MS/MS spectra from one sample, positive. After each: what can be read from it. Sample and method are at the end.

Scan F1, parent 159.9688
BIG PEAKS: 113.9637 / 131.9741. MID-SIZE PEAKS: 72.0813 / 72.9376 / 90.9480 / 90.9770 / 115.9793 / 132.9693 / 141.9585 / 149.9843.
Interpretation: Reads as inorganic or metal-containing ion. tR 4.7 min.

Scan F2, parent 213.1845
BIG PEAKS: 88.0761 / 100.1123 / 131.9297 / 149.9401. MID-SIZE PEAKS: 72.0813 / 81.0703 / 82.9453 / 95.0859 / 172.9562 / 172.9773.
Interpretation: Low-mass fragments fit 95.0859 C7H11+, 81.0703 C6H9+. tR 4.8 min.

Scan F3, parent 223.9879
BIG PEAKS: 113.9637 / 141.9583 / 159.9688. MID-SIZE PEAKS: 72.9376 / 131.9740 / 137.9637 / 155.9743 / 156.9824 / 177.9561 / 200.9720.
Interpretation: Reads as inorganic or metal-containing ion. tR 4.8 min.

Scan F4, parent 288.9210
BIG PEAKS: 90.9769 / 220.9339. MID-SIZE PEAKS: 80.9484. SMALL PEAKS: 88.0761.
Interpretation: Reads as inorganic or metal-containing ion. tR 4.8 min.

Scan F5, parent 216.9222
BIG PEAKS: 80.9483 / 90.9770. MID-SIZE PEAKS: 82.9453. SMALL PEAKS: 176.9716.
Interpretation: Likely salt cluster ion: C2O2ClF3Na3+. tR 4.7 min.

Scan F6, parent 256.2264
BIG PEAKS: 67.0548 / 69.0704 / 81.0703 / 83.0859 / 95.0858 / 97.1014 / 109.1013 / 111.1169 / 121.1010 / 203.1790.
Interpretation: C15H30NO2+; most likely C15H26O2 as [M+NH4]+. No structure assigned. tR 4.8 min.
Peaks:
67.0548 C5H7+
69.0704 C5H9+
81.0703 C6H9+
83.0859 C6H11+
95.0858 C7H11+
97.1014 C7H13+
109.1013 C8H13+
111.1169 C8H15+
121.1010 C9H13+
203.1790 C15H23+ (loss of 2 H2O + NH3)

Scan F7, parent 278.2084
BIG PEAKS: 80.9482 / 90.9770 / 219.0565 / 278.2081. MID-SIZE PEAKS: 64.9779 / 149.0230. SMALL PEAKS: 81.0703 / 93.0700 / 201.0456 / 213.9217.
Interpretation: The ion is C15H29NNaO2+. This ion alone may not settle the call. Some main peaks are unassigned, so the spectrum may be mixed. tR 4.8 min.

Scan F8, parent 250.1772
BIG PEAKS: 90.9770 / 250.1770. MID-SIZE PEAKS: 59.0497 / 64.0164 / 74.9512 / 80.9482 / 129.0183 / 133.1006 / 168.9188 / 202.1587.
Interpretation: The ion is C13H25NNaO2+. This ion alone may not settle the call. tR 4.7 min.

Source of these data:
Organism or sample type: Homo sapiens
Mass spectrometer: Q Exactive
Material: blood plasma
Data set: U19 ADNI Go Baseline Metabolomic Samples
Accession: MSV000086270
